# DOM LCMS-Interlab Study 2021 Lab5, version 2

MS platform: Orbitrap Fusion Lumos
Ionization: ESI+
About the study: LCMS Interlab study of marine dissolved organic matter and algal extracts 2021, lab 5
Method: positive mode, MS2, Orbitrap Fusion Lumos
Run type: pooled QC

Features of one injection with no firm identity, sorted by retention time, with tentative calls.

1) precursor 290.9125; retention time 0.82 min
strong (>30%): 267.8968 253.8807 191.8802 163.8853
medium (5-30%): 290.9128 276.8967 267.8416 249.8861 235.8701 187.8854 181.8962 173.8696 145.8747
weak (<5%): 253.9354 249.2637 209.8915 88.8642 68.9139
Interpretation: Reads as inorganic or metal-containing ion. (p = 0.80)

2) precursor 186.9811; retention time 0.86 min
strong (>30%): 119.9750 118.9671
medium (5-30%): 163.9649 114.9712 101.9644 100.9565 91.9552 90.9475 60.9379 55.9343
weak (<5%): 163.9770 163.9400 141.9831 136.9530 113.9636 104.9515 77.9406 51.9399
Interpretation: Reads as inorganic or metal-containing ion. (p = 0.80)

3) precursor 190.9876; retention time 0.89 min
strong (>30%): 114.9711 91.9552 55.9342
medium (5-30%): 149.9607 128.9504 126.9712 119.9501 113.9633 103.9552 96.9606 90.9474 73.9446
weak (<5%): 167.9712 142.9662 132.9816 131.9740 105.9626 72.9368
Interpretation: Reads as inorganic or metal-containing ion. (p = 0.80)

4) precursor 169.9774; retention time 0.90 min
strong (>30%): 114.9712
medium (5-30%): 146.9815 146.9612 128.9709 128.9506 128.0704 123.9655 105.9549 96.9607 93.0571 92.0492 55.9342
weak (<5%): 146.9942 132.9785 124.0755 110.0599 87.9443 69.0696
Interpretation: Reads as inorganic or metal-containing ion. (p = 0.80)

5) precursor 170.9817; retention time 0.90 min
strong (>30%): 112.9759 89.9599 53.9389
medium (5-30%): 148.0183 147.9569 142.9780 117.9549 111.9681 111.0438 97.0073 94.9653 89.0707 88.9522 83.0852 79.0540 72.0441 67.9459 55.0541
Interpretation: Reads as inorganic or metal-containing ion. (p = 0.80)

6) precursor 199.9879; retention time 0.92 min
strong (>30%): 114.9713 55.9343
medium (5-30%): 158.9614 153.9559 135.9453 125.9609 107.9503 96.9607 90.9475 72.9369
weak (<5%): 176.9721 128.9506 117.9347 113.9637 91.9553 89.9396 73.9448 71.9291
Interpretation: Reads as inorganic or metal-containing ion. (p = 0.80)

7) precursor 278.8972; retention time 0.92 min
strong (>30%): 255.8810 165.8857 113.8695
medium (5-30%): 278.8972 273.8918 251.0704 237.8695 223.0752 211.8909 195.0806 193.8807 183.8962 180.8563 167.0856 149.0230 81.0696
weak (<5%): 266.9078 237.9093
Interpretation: Reads as inorganic or metal-containing ion. (p = 0.80)

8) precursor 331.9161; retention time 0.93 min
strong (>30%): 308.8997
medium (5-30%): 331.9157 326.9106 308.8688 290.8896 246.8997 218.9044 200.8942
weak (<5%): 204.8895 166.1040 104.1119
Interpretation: Reads as inorganic or metal-containing ion. (p = 0.80)

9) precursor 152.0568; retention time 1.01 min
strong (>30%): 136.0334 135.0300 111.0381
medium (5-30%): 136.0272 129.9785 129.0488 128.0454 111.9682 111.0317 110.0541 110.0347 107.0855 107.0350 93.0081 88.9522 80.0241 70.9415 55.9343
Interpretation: The ion is C5H6N5O+. Much of the strong signal is not assigned to this ion.

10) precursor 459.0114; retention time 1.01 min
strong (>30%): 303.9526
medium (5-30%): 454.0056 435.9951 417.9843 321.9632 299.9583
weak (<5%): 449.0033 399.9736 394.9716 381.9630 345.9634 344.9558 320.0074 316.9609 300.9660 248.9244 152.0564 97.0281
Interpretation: Reads as inorganic or metal-containing ion. (p = 0.80)

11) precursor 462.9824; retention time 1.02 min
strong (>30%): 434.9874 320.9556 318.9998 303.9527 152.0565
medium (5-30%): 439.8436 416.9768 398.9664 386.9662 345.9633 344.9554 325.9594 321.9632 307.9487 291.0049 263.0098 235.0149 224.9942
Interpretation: Reads as inorganic or metal-containing ion. (p = 0.80)

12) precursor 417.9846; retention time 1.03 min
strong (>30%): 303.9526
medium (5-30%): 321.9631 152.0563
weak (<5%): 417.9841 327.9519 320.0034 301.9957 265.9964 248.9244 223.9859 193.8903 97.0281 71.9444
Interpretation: Reads as inorganic or metal-containing ion. (p = 0.80)

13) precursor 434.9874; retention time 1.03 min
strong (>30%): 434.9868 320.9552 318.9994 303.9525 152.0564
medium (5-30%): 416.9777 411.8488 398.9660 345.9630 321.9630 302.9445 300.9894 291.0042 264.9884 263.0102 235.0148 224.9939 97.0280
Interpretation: Neutral losses: C5H8O4 to 302.9445. Low-mass fragments fit 97.0280 C5H5O2+. Formula: undetermined. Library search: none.

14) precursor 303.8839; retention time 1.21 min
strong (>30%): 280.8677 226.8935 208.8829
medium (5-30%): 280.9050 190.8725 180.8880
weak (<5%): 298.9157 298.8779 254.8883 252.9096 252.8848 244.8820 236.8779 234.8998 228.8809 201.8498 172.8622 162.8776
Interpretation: Reads as inorganic or metal-containing ion. (p = 0.80)

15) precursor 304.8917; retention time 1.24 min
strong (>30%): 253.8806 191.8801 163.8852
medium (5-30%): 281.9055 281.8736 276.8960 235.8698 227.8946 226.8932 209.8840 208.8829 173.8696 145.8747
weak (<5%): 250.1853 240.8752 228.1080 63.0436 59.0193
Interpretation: Reads as inorganic or metal-containing ion. (p = 0.80)

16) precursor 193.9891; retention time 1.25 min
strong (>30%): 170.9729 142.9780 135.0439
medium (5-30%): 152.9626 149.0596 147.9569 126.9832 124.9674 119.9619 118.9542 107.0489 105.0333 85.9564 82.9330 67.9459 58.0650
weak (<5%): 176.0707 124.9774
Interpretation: Formula: undetermined. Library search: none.

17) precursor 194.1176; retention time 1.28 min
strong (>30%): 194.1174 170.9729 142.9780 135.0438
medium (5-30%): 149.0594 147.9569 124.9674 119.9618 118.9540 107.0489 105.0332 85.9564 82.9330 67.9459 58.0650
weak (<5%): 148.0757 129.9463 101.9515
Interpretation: The ion is C11H16NO2+. A better scan would help confirm this.

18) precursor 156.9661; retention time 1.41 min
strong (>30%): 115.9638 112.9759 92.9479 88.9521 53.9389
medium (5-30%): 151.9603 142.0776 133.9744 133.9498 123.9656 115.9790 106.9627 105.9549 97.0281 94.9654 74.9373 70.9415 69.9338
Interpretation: Reads as inorganic or metal-containing ion. (p = 0.80)

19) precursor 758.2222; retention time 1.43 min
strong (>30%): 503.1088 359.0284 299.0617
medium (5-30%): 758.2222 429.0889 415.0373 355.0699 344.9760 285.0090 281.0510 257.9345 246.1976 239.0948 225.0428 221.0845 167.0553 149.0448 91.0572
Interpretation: Reads as siloxane background ion. (p = 0.95)

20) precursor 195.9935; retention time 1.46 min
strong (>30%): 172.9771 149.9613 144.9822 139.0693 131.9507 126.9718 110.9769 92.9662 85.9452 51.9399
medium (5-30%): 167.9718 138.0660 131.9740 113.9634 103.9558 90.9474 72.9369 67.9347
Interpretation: Reads as inorganic or metal-containing ion. (p = 0.80)

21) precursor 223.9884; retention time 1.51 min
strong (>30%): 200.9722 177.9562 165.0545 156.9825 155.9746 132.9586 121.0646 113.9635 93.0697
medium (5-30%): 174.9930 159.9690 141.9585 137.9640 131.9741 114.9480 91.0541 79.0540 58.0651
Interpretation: Reads as inorganic or metal-containing ion. (p = 0.80)

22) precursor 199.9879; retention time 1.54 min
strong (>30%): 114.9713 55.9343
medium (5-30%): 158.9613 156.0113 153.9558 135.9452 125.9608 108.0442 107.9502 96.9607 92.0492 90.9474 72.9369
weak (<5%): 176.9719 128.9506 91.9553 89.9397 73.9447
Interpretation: Reads as inorganic or metal-containing ion. (p = 0.80)

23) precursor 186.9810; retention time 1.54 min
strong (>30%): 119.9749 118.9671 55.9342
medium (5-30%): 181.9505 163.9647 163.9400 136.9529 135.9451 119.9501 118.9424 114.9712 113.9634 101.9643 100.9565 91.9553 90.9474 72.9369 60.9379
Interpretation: Reads as inorganic or metal-containing ion. (p = 0.80)

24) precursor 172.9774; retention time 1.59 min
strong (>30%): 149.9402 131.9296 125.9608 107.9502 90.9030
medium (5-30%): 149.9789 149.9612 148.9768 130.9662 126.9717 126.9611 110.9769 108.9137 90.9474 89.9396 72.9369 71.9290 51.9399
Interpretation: Reads as inorganic or metal-containing ion. (p = 0.80)

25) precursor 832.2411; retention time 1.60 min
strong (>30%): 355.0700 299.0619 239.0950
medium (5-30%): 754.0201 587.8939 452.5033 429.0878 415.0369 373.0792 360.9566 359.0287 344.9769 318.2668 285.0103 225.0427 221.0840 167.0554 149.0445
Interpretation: Reads as siloxane background ion. (p = 0.95)
